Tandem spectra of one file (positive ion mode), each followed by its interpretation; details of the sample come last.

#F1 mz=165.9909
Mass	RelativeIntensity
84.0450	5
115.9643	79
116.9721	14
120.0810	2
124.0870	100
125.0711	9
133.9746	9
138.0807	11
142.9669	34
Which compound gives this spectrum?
Unassigned. Retention time: 446 s.

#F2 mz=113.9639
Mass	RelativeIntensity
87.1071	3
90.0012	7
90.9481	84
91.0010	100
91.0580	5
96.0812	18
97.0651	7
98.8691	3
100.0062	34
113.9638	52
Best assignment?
No confident match or formula. Retention time: 451 s.

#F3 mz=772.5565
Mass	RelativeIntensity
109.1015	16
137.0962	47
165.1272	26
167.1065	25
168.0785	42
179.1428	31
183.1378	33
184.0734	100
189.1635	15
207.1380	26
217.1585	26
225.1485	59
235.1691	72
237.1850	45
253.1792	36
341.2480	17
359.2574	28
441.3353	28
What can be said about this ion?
Low-mass fragments fit 137.0962 C9H13O+, 109.1015 C8H13+. Retention time: 447 s.

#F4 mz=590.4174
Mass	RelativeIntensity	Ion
81.0704	40	C6H9+
83.0861	23	C6H11+
93.0702	13	C7H9+
95.0859	39	C7H11+
97.1015	24	C7H13+
109.1014	25	C8H13+
119.0857	20	C9H11+
121.1012	28	C9H13+
123.1169	14	C9H15+
129.0546	100	C6H9O3+
133.1011	39	C10H13+
135.1167	15	C10H15+
147.1167	15	C11H15+
161.1322	13	C12H17+
343.3359	17	C25H43+
357.3512	32	C26H45+
435.3821	18	C28H51O3+ (loss of C3H10NO4P)
449.3991	35	C29H53O3+ (loss of C2H8NO4P)
Best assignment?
Best ion formula, uncertain: C31H61NO7P+. Estimated probability 0.90. Retention time: 444 s.

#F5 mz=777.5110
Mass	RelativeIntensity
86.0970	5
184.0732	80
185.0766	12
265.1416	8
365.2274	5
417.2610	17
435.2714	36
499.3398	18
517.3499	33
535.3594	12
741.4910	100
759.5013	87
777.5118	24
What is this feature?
Losses from the precursor: H2O to 759.5013, 2 H2O to 741.4910. Retention time: 449 s.

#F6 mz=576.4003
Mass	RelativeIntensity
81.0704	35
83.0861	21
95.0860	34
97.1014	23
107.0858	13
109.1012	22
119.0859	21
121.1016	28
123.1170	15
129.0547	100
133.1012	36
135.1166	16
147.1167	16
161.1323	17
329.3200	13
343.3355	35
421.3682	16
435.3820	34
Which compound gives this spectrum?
Losses from the precursor: C2H8NO4P to 435.3820. Low-mass fragments fit 161.1323 C12H17+, 147.1167 C11H15+, 135.1166 C10H15+, 133.1012 C10H13+, 123.1170 C9H15+, 121.1016 C9H13+, 119.0859 C9H11+, 109.1012 C8H13+, 107.0858 C8H11+, 97.1014 C7H13+, 95.0860 C7H11+, 83.0861 C6H11+, 81.0704 C6H9+. Tentative formulas, best first: C32H54N3O6+ (score 0.39, explains 100%); C30H59NO7P+ (score 0.20, explains 100%). Retention time: 444 s.

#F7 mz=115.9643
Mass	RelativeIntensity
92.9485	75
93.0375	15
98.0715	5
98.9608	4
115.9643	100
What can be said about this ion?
Reads as inorganic or metal-containing ion. Estimated probability 0.65. Retention time: 454 s.

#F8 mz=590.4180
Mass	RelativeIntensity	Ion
81.0704	38	C6H9+
83.0861	22	C6H11+
95.0860	37	C7H11+
97.0652	12	C6H9O+
97.1016	20	C7H13+
107.0858	13	C8H11+
109.1014	23	C8H13+
119.0857	22	C9H11+
121.1013	25	C9H13+
129.0547	100	C6H9O3+
133.1012	34	C10H13+
135.1168	15	C10H15+
147.1167	17	C11H15+
161.1323	16	C12H17+
343.3358	24	C25H43+
357.3510	24	C26H45+
435.3828	25	C28H51O3+ (loss of C3H10NO4P)
449.3988	25	C29H53O3+ (loss of C2H8NO4P)
Annotation?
Best ion formula, uncertain: C31H61NO7P+. Class: Glycerophospholipids. Estimated probability 0.90. Retention time: 450 s.

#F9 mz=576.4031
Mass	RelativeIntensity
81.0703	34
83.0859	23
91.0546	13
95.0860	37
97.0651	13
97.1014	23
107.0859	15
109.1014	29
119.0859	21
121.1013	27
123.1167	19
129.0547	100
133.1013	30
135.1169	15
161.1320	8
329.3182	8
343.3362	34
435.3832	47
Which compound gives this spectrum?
Losses from the precursor: C2H8NO4P to 435.3832. Tentative formulas, best first: C30H59NO7P+ (score 0.73, explains 94%); C37H54NO4+ (score 0.23, explains 94%). The first would be C30H58NO7P as [M+H]+. Assuming C30H59NO7P+: fragments: 435.3832 C28H51O3+, 343.3362 C25H43+, 161.1320 C12H17+, 135.1169 C10H15+, 133.1013 C10H13+, 129.0547 C6H9O3+, 123.1167 C9H15+, 121.1013 C9H13+, 119.0859 C9H11+, 109.1014 C8H13+, 107.0859 C8H11+, 97.1014 C7H13+, 97.0651 C6H9O+, 95.0860 C7H11+, 91.0546 C7H7+, 83.0859 C6H11+, 81.0703 C6H9+. Retention time: 450 s.

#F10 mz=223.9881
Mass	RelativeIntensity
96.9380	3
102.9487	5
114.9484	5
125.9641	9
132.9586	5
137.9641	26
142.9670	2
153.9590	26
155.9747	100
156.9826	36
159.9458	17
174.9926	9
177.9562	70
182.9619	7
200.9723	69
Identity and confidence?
Reads as inorganic or metal-containing ion. Estimated probability 0.80. Retention time: 447 s.

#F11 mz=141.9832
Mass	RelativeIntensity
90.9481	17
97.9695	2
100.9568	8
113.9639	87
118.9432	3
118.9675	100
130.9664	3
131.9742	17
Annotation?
Reads as inorganic or metal-containing ion. Estimated probability 0.80. Retention time: 444 s.

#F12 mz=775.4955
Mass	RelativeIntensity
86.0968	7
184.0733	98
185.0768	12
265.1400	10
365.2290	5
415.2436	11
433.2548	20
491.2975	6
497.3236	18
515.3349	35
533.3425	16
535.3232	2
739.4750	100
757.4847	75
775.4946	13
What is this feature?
Losses from the precursor: H2O to 757.4847, 2 H2O to 739.4750. Low-mass fragments fit 86.0968 C5H12N+. Retention time: 443 s.

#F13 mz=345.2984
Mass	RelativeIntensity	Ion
81.0705	71	C6H9+
83.0860	74	C6H11+
85.1017	34	C6H13+
95.0860	100	C7H11+
97.1016	66	C7H13+
109.1015	60	C8H13+
111.1171	13	C8H15+
123.1170	25	C9H15+
137.1331	9	C10H17+
151.1484	7	C11H19+ (loss of C9H22O4)
178.1506	5
231.2048	8
271.2640	6	C17H35O2+ (loss of C3H6O2)
327.2885	52	C20H39O3+ (loss of H2O)
Best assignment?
C20H41O4+; most likely C20H40O4 as [M+H]+. No structure assigned. Estimated probability 0.99. Retention time: 441 s.

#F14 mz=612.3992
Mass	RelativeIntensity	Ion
81.0704	6	C6H9+
83.0861	6	C6H11+
95.0859	5	C7H11+
97.1017	6	C7H13+
120.9663	100
121.1015	6	C9H13+
129.0547	38	C6H9O3+
133.1011	13	C10H13+
164.0081	20	C2H8NNaO4P+
343.3363	19	C25H43+
357.3506	4
361.3465	10
435.3838	42
449.4000	14	C29H53O3+ (loss of C2H7NNaO4P)
457.3655	33	C28H50NaO3+ (loss of C3H10NO4P)
471.3810	5	C29H52NaO3+ (loss of C2H8NO4P)
555.3420	31	C28H53NaO7P+ (loss of C3H7N)
569.3571	6	C29H55NaO7P+ (loss of C2H5N)
Which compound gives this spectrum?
The ion is C31H60NNaO7P+. Estimated probability 0.96. Retention time: 452 s.

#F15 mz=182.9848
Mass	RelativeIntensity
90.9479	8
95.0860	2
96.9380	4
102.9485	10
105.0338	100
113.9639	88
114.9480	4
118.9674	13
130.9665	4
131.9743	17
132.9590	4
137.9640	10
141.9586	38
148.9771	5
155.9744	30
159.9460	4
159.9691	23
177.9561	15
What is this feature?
Reads as inorganic or metal-containing ion. Estimated probability 0.80. Retention time: 442 s.

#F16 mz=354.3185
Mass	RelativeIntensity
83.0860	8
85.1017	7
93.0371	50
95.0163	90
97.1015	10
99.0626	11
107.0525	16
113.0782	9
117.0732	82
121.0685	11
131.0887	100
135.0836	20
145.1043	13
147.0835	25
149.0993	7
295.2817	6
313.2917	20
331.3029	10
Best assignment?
Low-mass fragments fit 97.1015 C7H13+, 85.1017 C6H13+, 83.0860 C6H11+. Retention time: 453 s.

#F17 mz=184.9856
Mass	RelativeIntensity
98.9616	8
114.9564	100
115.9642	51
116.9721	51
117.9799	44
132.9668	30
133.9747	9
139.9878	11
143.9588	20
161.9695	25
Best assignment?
Reads as inorganic or metal-containing ion. Estimated probability 0.80. Retention time: 444 s.

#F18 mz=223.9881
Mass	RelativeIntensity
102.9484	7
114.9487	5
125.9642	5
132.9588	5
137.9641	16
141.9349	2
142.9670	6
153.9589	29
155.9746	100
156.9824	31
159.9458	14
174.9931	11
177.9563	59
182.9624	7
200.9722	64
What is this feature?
Reads as inorganic or metal-containing ion. Estimated probability 0.80. Retention time: 453 s.

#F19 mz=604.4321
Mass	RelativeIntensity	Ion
81.0704	36	C6H9+
83.0860	29	C6H11+
91.0547	14	C7H7+
95.0859	39	C7H11+
97.0653	16	C6H9O+
97.1016	22	C7H13+
109.1012	31	C8H13+
111.1170	15	C8H15+
119.0856	22	C9H11+
121.1015	28	C9H13+
123.1168	15	C9H15+
129.0547	100	C6H9O3+
133.1013	41	C10H13+
135.1167	21	C10H15+
147.1170	15	C11H15+
161.1323	19	C12H17+
357.3515	41	C26H45+
449.4003	39	C29H53O3+ (loss of C3H10NO4P)
What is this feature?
Best ion formula, uncertain: C32H63NO7P+. Estimated probability 0.78. Retention time: 446 s.

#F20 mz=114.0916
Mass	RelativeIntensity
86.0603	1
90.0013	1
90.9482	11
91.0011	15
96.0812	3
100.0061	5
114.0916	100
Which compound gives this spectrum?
C6H12NO+; most likely C6H11NO as [M+H]+. No structure assigned. Retention time: 454 s.

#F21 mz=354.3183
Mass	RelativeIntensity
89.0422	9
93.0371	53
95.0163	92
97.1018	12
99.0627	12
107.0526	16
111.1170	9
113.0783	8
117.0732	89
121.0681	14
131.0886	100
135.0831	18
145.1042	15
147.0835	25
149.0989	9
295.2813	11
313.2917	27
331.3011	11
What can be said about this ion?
Low-mass fragments fit 111.1170 C8H15+, 97.1018 C7H13+. Retention time: 447 s.

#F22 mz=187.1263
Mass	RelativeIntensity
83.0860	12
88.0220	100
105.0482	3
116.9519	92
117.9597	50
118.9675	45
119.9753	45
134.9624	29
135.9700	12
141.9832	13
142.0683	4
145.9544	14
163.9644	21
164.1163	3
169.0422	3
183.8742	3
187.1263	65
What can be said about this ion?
Best ion formula, uncertain: C9H19N2S+. Much of the strong signal is not assigned to this ion. Retention time: 454 s.

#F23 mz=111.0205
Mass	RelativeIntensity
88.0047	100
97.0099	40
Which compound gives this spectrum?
Best ion formula, uncertain: C2H8O3P+. This scan alone may not settle the call. Much of the strong signal is not assigned to this ion. Retention time: 445 s.

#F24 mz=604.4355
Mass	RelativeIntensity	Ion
81.0704	33	C6H9+
83.0861	21	C6H11+
91.0548	13	C7H7+
95.0861	44	C7H11+
97.1017	32	C7H13+
107.0860	12	C8H11+
109.1016	28	C8H13+
119.0859	26	C9H11+
121.1014	30	C9H13+
123.1171	16	C9H15+
129.0548	100	C6H9O3+
133.1013	40	C10H13+
135.1167	16	C10H15+
147.1170	19	C11H15+
161.1325	17	C12H17+
357.3508	27	C26H45+
375.3623	17	C26H47O+
449.3994	38	C29H53O3+ (loss of C3H10NO4P)
What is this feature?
Best ion formula, uncertain: C32H63NO7P+. Estimated probability 0.78. Retention time: 453 s.

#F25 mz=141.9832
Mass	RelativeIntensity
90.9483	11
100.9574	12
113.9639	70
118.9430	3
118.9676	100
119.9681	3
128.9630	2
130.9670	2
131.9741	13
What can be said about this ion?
Reads as inorganic or metal-containing ion. Estimated probability 0.80. Retention time: 450 s.

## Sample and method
Species: Streptomyces albus
MS platform: Q Exactive
Preparation in this study: Grown on ISP2 agar for 6 days; extracted with butanol or methanol; analysed on a Q Exactive.
Time: 6 days
Medium: ISP2 agar
Strain: ATCC 21838
Data set: Streptomyces albus ATCC 21838
Repository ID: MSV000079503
